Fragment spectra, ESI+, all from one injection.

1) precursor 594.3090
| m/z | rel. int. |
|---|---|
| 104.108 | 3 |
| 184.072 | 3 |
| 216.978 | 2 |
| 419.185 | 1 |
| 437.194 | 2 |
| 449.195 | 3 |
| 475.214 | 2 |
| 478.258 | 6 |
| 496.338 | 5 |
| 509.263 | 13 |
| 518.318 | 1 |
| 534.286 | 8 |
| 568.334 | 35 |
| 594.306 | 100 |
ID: Precursor loses C2H4O2 to 534.286. Fragments with one fitting formula: 104.108 C5H14NO+. Eluted at 94 s.

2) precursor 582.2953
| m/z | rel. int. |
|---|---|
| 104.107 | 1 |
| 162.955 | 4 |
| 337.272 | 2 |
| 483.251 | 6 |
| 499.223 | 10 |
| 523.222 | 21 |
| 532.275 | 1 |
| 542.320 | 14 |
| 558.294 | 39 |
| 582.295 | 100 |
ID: Precursor loses C3H9N to 523.222. Tentative composition C28H50KNO7P+. This ion alone may not settle the call. Eluted at 72 s.

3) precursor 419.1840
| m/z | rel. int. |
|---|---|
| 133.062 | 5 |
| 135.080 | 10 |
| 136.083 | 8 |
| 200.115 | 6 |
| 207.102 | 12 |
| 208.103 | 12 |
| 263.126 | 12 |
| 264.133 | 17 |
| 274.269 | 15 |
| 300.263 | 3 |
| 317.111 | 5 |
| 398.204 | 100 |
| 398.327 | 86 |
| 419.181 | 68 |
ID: Tentative composition C24H28NaO5+. Much of the strong signal is not assigned to this ion. Eluted at 68 s.

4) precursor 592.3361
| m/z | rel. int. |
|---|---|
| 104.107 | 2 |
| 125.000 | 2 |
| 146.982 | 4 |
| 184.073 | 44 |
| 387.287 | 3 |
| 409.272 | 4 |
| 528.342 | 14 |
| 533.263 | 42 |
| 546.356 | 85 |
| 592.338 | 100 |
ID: Precursor loses C3H9N to 533.263. Tentative composition C30H52NNaO7P+. This scan alone may not settle the call. Eluted at 92 s.

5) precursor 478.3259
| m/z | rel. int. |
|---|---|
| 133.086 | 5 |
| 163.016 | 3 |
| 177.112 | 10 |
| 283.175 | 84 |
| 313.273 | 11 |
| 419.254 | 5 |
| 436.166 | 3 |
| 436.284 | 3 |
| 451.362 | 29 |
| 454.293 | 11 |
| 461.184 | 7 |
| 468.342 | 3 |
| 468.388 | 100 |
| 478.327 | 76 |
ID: Tentative composition C24H49NO6P+. This ion alone may not settle the call. Much of the strong signal is not assigned to this ion. Eluted at 101 s.

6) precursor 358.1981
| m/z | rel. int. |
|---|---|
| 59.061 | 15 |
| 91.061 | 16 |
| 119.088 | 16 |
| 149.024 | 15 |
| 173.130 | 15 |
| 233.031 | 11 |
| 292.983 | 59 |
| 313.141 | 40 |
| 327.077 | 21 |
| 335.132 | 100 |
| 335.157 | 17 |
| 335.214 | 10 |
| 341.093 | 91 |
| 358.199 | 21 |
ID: Precursor loses C2H7N to 313.141. Fragments with one fitting formula: 59.061 C2H7N2+. Eluted at 66 s.

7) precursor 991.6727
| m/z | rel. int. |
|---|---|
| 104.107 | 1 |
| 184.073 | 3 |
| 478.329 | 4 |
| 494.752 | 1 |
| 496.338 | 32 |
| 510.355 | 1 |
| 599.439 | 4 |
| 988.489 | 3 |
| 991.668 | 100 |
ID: Tentative composition C48H101N2O14P2+. Confidence 0.82. Eluted at 100 s.

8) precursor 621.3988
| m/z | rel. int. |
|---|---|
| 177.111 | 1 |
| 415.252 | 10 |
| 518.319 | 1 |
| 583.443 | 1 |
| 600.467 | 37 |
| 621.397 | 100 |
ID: The ion is C30H62KO10+. This ion alone may not settle the call. Eluted at 95 s.

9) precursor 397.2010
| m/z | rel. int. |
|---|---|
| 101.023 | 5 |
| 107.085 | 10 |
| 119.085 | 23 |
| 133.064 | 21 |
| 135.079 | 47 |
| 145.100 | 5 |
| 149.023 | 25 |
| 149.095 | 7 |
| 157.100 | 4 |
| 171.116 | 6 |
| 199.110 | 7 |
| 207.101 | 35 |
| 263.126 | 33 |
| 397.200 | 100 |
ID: Peaks explained: 263.126 C15H19O4+, 207.101 C12H15O3+, 149.023 C8H5O3+, 135.079 C9H11O+. Tentative composition C24H29O5+. Confidence 0.58. Eluted at 70 s.
Candidates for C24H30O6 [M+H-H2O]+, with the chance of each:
- Dimethyldibenzylidene sorbitol, Cc1ccc(C2OC3COC(c4ccc(C)c(C)c4)OC3C(C(O)CO)O2)cc1C: 0.10
- Cc1cc(C)cc(C2OC3COC(c4cc(C)cc(C)c4)OC3C(C(O)CO)O2)c1: 0.03
- not listed: 0.87

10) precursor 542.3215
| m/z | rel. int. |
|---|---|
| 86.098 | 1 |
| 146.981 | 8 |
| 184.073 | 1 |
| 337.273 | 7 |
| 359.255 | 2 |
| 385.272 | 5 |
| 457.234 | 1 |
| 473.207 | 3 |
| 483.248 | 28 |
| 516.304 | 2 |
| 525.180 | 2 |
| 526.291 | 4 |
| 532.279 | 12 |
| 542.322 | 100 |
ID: Precursor loses C3H9N to 483.248. Assigned ions: 526.291 C25H46NNaO7P+, 483.248 C23H41NaO7P+, 146.981 C2H5NaO4P+. Tentatively the lipid LPC 18:2 (C26H50NO7P, [M+Na]+). Confidence 0.59. Eluted at 72 s.

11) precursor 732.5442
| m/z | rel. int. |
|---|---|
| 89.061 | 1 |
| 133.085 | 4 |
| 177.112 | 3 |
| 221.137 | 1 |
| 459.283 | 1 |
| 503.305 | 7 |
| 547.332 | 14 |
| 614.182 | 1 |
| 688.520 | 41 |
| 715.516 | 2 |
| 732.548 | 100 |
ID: Tentative composition C36H78NO13+. This scan alone may not settle the call. Eluted at 92 s.

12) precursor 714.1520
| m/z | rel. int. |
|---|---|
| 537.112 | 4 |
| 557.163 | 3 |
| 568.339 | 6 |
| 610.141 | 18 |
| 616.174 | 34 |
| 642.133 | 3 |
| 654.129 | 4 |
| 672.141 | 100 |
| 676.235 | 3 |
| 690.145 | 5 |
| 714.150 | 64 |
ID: Precursor loses C2H2O to 672.141, H3PO4 to 616.174. Eluted at 67 s.

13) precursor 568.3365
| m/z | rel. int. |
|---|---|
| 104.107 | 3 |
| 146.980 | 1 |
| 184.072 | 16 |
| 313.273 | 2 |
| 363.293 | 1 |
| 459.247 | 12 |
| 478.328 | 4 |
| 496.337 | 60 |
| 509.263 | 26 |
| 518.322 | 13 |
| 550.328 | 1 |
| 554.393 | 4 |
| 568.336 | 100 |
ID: Precursor loses C3H9N to 509.263. C28H52NNaO7P+; most likely C28H52NO7P as [M+Na]+. No structure assigned. Likely class: Glycerophospholipids. This scan alone may not settle the call. Confidence 0.76. Eluted at 94 s.

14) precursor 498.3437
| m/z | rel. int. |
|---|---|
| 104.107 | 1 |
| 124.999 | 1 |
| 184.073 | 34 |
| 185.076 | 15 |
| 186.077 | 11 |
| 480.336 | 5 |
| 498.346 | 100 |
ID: Tentative composition C24H51NO7P+. What was isolated is the M+2 isotope of that ion. Confidence 0.57. Eluted at 91 s.

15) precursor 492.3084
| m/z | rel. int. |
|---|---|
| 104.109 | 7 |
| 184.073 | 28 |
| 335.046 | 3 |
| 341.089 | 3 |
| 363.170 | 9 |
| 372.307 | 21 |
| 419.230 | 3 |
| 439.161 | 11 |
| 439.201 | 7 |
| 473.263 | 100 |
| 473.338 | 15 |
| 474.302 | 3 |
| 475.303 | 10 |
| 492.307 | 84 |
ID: Tentative composition C24H47NO7P+. Eluted at 66 s.

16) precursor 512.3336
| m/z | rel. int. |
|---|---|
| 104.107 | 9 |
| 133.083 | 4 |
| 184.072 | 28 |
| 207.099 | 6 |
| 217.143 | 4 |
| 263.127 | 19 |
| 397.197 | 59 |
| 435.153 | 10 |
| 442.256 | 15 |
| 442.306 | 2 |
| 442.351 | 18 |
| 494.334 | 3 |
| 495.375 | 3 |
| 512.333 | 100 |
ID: Tentatively the lipid LPC 16:0;O (C24H50NO8P, [M+H]+). Confidence 0.62. Eluted at 71 s.

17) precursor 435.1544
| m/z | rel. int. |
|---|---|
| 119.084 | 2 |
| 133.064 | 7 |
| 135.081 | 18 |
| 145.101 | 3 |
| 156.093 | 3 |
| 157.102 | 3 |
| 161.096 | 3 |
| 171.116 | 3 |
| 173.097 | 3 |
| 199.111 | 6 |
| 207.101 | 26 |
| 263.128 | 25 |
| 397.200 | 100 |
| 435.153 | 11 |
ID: Tentative composition C22H28O7P+. Possibly formed in the source. Much of the strong signal is not assigned to this ion. Eluted at 71 s.

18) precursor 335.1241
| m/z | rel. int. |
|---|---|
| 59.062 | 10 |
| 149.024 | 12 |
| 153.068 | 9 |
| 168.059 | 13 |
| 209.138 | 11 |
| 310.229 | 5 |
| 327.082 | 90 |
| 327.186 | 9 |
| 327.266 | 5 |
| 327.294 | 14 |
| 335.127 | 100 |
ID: The ion is C19H20NaO4+. This ion alone may not settle the call. Much of the strong signal is not assigned to this ion. Eluted at 65 s.

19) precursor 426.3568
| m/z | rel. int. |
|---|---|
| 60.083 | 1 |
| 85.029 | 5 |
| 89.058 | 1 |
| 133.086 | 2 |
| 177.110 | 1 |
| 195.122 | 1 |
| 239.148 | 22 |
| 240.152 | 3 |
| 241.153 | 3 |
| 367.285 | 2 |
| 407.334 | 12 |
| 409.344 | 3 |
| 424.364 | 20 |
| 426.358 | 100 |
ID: Peaks explained: 367.285 C22H39O4+, 85.029 C4H5O2+. Tentative composition C25H48NO4+. Eluted at 106 s.

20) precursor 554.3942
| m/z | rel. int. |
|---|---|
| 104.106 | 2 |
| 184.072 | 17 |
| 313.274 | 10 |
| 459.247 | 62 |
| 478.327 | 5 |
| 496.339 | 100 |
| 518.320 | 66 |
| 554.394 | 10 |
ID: Tentative composition C26H57N3O7P+. This scan alone may not settle the call. Much of the strong signal is not assigned to this ion. Eluted at 94 s.

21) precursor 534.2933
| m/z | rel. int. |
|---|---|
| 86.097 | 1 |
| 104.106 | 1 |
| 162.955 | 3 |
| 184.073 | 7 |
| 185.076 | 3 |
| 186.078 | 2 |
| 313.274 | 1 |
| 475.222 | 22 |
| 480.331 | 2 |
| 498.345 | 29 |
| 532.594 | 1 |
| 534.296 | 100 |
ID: Tentative composition C24H50KNO7P+. This scan alone may not settle the call. Eluted at 91 s.

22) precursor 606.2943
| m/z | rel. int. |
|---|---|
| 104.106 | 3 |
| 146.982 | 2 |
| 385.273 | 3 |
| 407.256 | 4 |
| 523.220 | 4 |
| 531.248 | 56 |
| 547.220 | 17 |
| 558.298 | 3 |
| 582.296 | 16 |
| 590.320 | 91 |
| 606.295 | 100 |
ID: Precursor loses C3H9N to 547.220. Tentative composition C30H50KNO7P+. This ion alone may not settle the call. Eluted at 72 s.

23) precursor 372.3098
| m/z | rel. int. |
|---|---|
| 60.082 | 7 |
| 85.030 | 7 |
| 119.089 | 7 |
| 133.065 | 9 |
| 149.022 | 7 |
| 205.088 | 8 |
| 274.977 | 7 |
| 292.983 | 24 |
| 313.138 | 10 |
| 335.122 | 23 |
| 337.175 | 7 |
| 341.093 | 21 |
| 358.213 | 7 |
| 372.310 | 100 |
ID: Tentative composition C21H42NO4+. This scan alone may not settle the call. Eluted at 66 s.

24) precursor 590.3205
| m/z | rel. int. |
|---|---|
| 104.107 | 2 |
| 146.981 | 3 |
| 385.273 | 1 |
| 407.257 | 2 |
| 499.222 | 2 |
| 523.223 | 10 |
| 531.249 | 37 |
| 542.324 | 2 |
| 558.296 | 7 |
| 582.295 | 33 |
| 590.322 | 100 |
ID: Precursor loses CH4O to 558.296, C3H9N to 531.249. Tentatively the lipid LPC 22:6 (C30H50NO7P, [M+Na]+). Confidence 0.58. Eluted at 72 s.

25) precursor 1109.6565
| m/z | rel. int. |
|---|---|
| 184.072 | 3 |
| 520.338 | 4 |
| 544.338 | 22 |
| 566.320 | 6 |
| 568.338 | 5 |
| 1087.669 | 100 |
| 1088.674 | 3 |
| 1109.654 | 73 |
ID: The ion is C56H100N2NaO14P2+. This ion alone may not settle the call. Much of the strong signal is not assigned to this ion. Eluted at 75 s.

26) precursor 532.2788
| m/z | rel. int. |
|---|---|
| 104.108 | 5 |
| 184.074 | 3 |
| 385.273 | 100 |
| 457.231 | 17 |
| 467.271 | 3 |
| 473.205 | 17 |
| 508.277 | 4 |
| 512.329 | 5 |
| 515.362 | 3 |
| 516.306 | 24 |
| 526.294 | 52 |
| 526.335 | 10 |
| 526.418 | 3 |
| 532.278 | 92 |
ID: Precursor loses C3H9N to 473.205. Fragments with one fitting formula: 104.108 C5H14NO+. Eluted at 71 s.

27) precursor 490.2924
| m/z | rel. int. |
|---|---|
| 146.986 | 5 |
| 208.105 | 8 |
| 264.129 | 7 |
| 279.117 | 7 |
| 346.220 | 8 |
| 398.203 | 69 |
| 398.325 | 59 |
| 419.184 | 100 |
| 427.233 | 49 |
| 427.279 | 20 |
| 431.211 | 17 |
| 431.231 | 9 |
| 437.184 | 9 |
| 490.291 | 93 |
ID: Tentative composition C22H46NNaO7P+. This scan alone may not settle the call. Much of the strong signal is not assigned to this ion. Eluted at 69 s.

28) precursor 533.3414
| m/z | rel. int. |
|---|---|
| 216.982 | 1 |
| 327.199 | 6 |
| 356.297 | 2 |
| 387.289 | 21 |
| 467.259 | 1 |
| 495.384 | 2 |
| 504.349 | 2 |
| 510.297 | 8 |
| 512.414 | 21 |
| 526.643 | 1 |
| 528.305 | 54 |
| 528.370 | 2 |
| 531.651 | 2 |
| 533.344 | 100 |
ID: Tentative composition C26H54KO8+. This ion alone may not settle the call. Eluted at 102 s.

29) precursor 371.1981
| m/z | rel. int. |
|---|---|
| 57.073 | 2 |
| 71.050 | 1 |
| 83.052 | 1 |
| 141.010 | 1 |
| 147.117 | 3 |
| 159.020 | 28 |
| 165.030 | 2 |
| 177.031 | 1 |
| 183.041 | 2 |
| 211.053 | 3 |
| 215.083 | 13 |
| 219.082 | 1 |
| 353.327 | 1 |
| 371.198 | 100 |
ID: Reads as metal adduct ion. Confidence 0.51. Eluted at 78 s.

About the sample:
Source: Mus musculus
Preparation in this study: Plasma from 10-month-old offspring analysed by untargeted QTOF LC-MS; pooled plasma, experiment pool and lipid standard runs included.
Treatment: maternal Western high-fat diet, no BPA
Material: plasma
Time: 10 months
Data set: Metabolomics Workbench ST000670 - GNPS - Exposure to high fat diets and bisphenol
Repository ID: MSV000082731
